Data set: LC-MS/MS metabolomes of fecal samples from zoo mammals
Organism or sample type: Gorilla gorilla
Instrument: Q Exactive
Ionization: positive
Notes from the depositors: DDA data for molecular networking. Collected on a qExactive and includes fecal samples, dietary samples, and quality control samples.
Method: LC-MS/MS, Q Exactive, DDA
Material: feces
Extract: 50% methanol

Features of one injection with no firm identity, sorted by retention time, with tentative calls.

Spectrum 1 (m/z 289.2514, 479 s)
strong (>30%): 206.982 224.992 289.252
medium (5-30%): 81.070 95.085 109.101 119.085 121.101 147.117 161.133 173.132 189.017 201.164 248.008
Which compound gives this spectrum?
Ion formula C20H33O+; adduct and structure open. Much of the strong signal is not assigned to this ion.

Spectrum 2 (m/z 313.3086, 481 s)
strong (>30%): 57.070 [C4H9+] 69.070 [C5H9+] 71.086 [C5H11+] 81.070 [C6H9+] 83.085 [C6H11+] 85.101 [C6H13+] 95.086 [C7H11+] 97.101 [C7H13+] 109.101 [C8H13+] 111.117 [C8H15+] 123.117 [C9H15+] 199.039 217.049
medium (5-30%): 137.132 [C10H17+]
What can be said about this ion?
C20H41O2+; most likely C20H40O2 as [M+H]+. No structure assigned.

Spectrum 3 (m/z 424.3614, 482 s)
strong (>30%): 89.060 133.086
medium (5-30%): 80.948 95.085 [C7H11+] 109.101 [C8H13+] 177.113 239.148 [C10H23O6+] 357.146
weak (<5%): 81.070 90.977 107.086 170.081 195.122 [C8H19O5+] 203.179
Annotation?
[M+NH4]+ of C22H46O6; probably Laureth-5, CCCCCCCCCCCCOCCOCCOCCOCCOCCO or a near isomer.
Structure candidates for C22H46O6 [M+NH4]+, most likely first: 47% Laureth-5, CCCCCCCCCCCCOCCOCCOCCOCCOCCO; 17% CCCCCCCCCCC(C)OCCOCCOCCOCCOCCO; 9% CCCCCCCCCC(CC)OCCOCCOCCOCCOCCO; 4% CCCCCCCC(CCCC)OCCOCCOCCOCCOCCO; 23% none of these

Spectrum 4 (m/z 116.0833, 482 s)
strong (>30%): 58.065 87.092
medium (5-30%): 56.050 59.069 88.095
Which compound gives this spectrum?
Fragments with one fitting formula: 58.065 C3H8N+, 56.050 C3H6N+.

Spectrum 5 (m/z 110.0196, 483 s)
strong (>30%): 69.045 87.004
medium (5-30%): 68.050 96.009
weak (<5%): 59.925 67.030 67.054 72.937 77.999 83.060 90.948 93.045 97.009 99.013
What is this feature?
Probably not a sample metabolite as such: magnesium adduct ion, MgC2H4N3O+. This scan alone may not settle the call.

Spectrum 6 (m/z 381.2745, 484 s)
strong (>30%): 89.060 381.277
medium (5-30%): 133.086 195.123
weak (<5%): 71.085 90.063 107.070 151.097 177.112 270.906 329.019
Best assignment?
Fragments with one fitting formula: 133.086 C6H13O3+, 89.060 C4H9O2+. Often a marker: 133.086 (polyethylene glycol unit), 89.060 (polyethylene glycol unit); isomers are possible. Ranked ion formulas (unconfirmed): C19H42O5P+ 0.47.

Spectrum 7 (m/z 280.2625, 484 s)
strong (>30%): 67.054 [C5H7+] 69.070 [C5H9+] 81.070 [C6H9+] 90.977 95.086 [C7H11+] 109.101 [C8H13+] 199.039 217.049 245.226 [C18H29+ (H2O + NH3 lost)] 263.236 [C18H31O+ (NH3 lost)]
medium (5-30%): 57.070 [C4H9+] 83.086 [C6H11+] 97.101 [C7H13+] 123.117 [C9H15+]
What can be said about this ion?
Ion formula C18H34NO+; adduct and structure open. This scan alone may not settle the call.

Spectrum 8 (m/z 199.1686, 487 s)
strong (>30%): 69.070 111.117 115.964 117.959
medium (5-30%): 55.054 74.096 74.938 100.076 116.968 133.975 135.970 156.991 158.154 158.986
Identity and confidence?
Ion formula C12H23O2+; adduct and structure open. Much of the strong signal is not assigned to this ion.

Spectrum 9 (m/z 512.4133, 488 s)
strong (>30%): 89.060 [C4H9O2+] 133.086 [C6H13O3+]
medium (5-30%): 57.070 [C4H9+] 71.086 [C5H11+] 85.101 [C6H13+] 90.977 255.129
weak (<5%): 80.948 126.043 141.946 157.036 177.112 [C8H17O4+] 232.069 298.713
Annotation?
[M+NH4]+ of C26H54O8; probably Dodecylheptaglycol, CCCCCCCCCCCCOCCOCCOCCOCCOCCOCCOCCO or a near isomer. Class: Organooxygen compounds.
Structure candidates for C26H54O8 [M+NH4]+, most likely first: 72% Dodecylheptaglycol, CCCCCCCCCCCCOCCOCCOCCOCCOCCOCCOCCO; 28% none of these

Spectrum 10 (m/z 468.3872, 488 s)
strong (>30%): 89.060 133.086
medium (5-30%): 57.070 [C4H9+] 71.086 [C5H11+] 85.101 [C6H13+] 177.112
weak (<5%): 73.065 [C4H9O+] 111.025 301.686 380.828 386.731
Best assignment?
Tentatively Hexaethylene glycol monododecyl ether, CCCCCCCCCCCCOCCOCCOCCOCCOCCOCCO or a related isomer (C24H50O7, [M+NH4]+). Class: Organooxygen compounds.
Structure candidates for C24H50O7 [M+NH4]+, most likely first: 55% Hexaethylene glycol monododecyl ether, CCCCCCCCCCCCOCCOCCOCCOCCOCCOCCO; 45% none of these

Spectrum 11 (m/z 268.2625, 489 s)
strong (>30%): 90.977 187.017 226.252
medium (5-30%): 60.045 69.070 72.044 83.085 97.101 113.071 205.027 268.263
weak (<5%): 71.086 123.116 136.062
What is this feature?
Ion formula C17H34NO+; adduct and structure open. This scan alone may not settle the call. Much of the strong signal is not assigned to this ion.

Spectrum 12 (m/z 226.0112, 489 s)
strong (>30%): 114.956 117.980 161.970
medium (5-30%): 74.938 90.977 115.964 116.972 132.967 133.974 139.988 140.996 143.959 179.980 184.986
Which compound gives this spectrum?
Reads as inorganic or metal-containing ion.

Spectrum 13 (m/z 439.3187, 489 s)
strong (>30%): 95.086 [C7H11+] 109.101 [C8H13+] 121.101 [C9H13+] 149.132 [C11H17+] 177.164 [C13H21+] 189.163 [C14H21+] 357.146 397.199 398.205
medium (5-30%): 199.148 [C15H19+] 203.143 [C14H19O+] 203.179 [C15H23+] 217.158 [C15H21O+] 245.154 [C16H21O2+]
Annotation?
Ion formula C29H43O3+; adduct and structure open.

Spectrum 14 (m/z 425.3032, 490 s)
strong (>30%): 89.060 95.086 [C7H11+] 107.086 [C8H11+] 109.065 [C7H9O+] 109.101 [C8H13+] 121.065 [C8H9O+] 123.080 [C8H11O+] 127.076 [C7H11O2+] 135.080 [C9H11O+] 139.075 [C8H11O2+] 203.143 [C14H19O+] 407.292
medium (5-30%): 133.086 357.147
What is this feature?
Ion formula probably C28H41O3+.

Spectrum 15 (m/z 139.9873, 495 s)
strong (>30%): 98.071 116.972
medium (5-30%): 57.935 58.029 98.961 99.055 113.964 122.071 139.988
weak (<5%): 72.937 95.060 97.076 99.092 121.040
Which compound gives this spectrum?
Reads as inorganic or metal-containing ion. This scan alone may not settle the call.
